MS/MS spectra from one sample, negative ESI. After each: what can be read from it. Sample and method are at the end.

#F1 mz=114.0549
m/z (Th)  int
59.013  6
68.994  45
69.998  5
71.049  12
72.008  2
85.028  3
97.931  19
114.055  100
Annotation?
Likely formula C5H9NO2 ([M-H]-, ion C5H8NO2-).

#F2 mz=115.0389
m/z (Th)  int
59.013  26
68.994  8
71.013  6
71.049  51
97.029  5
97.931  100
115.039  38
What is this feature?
Likely formula C5H8O3 ([M-H]-, ion C5H7O3-).

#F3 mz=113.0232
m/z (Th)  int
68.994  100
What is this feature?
Likely formula C5H6O3 ([M-H]-, ion C5H5O3-). Much of the strong signal is not assigned to this ion.

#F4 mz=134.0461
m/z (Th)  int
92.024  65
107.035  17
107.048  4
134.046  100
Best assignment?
Tentative composition C4H8NO4-. This ion alone may not settle the call.

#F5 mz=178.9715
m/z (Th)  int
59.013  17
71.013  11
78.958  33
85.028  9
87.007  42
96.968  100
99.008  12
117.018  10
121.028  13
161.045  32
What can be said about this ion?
Reads as salt cluster ion (C2H5O6PNa-).

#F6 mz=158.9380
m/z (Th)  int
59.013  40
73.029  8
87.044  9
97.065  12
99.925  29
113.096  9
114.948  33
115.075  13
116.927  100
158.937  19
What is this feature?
Reads as iron adduct ion (FeC3H3O4-).

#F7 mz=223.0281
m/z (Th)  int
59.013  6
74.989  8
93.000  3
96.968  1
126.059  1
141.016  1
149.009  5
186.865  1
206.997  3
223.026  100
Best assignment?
Candidate ion formulas, none certain: C8H7N4O2S- (score 0.80, explains 66%). Top candidate: [M-H]- of C8H8N4O2S. If C8H7N4O2S-: assigned ions: 74.989 C2H3OS-, 59.013 C2H3O2-.

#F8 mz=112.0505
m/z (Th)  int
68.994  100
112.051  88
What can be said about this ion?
Tentative composition C4H6N3O-. Much of the strong signal is not assigned to this ion.

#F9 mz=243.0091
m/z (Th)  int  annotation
59.013  13  C2H3O2-
68.994  21  CF3-
78.958  6
82.029  7
110.023  29
112.985  100  C2F3O2-
149.009  5
182.988  18  C3HF6O2- (loss of C2H4O2)
224.026  32
225.027  30
Identity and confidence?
Likely formula C3H2F6O2 ([M+CH3COO]-, ion C5H5F6O4-). This ion alone may not settle the call.

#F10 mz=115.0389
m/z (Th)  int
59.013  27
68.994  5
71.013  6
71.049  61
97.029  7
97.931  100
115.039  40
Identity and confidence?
Likely formula C5H8O3 ([M-H]-, ion C5H7O3-).

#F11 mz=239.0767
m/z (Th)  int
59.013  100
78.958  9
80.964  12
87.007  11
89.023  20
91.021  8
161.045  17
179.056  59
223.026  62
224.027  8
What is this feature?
The ion is C8H15O8-.

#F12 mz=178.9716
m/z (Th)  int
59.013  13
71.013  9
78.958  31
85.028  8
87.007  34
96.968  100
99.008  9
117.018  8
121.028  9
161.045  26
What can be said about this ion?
Reads as salt cluster ion (C2H5O6PNa-).

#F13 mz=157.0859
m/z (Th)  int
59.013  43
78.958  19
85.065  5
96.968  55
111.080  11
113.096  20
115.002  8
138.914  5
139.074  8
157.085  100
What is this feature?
The ion is C8H13O3-.

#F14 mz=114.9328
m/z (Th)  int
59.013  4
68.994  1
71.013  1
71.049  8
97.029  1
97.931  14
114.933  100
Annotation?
Unknown.

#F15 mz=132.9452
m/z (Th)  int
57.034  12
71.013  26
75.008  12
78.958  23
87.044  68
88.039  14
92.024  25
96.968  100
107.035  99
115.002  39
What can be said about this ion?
Losses from the precursor: HCl to 96.968.

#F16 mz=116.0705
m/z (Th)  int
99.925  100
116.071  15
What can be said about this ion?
The ion is C5H10NO2-. Much of the strong signal is not assigned to this ion.

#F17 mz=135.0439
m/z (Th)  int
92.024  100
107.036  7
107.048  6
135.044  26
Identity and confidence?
Likely formula C8H8O2 ([M-H]-, ion C8H7O2-).

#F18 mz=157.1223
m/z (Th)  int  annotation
59.013  100  C2H3O2- (loss of C7H14)
78.958  29
85.065  11  C5H9O- (loss of C4H8O)
96.968  91
111.080  18  C7H11O- (loss of C2H6O)
113.096  33  C7H13O- (loss of C2H4O)
115.002  16
138.913  9
139.075  12
157.123  97  precursor
What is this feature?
Likely formula C9H18O2 ([M-H]-, ion C9H17O2-).

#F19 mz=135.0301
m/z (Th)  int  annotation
92.024  68  C4H2N3- (loss of HNCO)
107.036  4  C4H3N4- (loss of CO)
107.048  5
135.031  100  precursor
Annotation?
Tentative composition C5H3N4O-. This spectrum alone may not be enough to confirm it.
Possible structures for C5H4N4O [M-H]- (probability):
  Hypoxanthine, Oc1ncnc2nc[nH]c12 0.12
  2-Hydroxypurine, O=c1ncc2[nH]cnc2[nH]1 0.05
  not listed 0.83

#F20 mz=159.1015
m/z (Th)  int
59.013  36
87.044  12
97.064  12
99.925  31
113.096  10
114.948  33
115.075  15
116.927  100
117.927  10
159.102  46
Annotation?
The ion is C8H15O3-.

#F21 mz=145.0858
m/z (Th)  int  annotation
83.049  11  C5H7O- (loss of C2H6O2)
99.080  100  C6H11O- (loss of CH2O2)
100.084  6
101.059  14  C5H9O2- (loss of C2H4O)
102.055  23
118.029  4
128.035  12
145.085  76  precursor
Annotation?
The ion is C7H13O3-. A better scan would help confirm this.

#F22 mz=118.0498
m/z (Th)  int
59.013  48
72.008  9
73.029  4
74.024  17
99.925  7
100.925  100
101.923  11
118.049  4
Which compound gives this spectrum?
Likely formula C4H9NO3 ([M-H]-, ion C4H8NO3-).

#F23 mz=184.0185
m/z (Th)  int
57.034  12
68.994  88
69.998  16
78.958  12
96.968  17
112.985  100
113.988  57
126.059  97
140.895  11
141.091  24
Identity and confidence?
By mass alone: 57.034 C3H5O-.

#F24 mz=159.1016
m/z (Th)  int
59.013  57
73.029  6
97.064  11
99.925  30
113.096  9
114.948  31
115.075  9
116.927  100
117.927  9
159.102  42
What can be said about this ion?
The ion is C8H15O3-. Much of the strong signal is not assigned to this ion.

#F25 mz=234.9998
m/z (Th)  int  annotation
59.013  27
90.033  35  C6H4N-
122.006  5  C6H4NS-
150.000  100  C7H4NOS- (loss of C3H3NS)
151.003  5
174.995  91
175.999  5
235.001  15  precursor
Identity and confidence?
Likely formula C10H8N2OS2 ([M-H]-, ion C10H7N2OS2-). Class: Benzothiazoles.

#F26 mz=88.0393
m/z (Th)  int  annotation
59.013  6  C2H3O2- (loss of CH3N)
71.013  13  C3H3O2- (loss of NH3)
76.006  2
88.039  100  precursor
What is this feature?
Likely formula C3H7NO2 ([M-H]-, ion C3H6NO2-).

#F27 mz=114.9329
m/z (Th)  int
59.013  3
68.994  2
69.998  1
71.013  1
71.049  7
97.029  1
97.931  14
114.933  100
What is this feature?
No annotation.

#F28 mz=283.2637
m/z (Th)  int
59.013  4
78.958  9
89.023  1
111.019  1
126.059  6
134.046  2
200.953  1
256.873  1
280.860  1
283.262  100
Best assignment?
Likely formula C18H36O2 ([M-H]-, ion C18H35O2-).

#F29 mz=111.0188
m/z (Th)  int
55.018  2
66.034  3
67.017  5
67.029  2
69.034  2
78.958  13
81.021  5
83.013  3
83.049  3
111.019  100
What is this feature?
Likely formula C4H4N2O2 ([M-H]-, ion C4H3N2O2-).

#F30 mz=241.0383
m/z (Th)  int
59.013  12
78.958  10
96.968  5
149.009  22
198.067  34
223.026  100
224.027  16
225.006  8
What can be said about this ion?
Losses from the precursor: H2O to 223.026. By mass alone: 59.013 C2H3O2-.

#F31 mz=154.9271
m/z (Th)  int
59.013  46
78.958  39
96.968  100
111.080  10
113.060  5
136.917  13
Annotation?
Losses from the precursor: H2O to 136.917.

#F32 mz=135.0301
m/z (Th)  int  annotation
92.024  68  C4H2N3- (loss of HNCO)
107.036  5  C4H3N4- (loss of CO)
107.048  5
135.031  100  precursor
What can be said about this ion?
Tentative composition C5H3N4O-. This spectrum alone may not be enough to confirm it.
Possible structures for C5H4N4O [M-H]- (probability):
  Hypoxanthine, Oc1ncnc2nc[nH]c12 0.12
  2-Hydroxypurine, O=c1ncc2[nH]cnc2[nH]1 0.05
  not listed 0.83

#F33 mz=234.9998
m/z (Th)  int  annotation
59.013  16
90.033  34  C6H4N-
122.006  5  C6H4NS-
150.000  100  C7H4NOS- (loss of C3H3NS)
151.005  5
174.995  84
175.999  5
235.001  16  precursor
Annotation?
Likely formula C10H8N2OS2 ([M-H]-, ion C10H7N2OS2-).

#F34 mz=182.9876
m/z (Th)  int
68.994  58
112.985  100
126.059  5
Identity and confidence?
Reads as inorganic or metal-containing ion.

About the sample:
Study organism: Rattus norvegicus
Instrument: Thermo Q Exactive HF-X Orbitrap
Method: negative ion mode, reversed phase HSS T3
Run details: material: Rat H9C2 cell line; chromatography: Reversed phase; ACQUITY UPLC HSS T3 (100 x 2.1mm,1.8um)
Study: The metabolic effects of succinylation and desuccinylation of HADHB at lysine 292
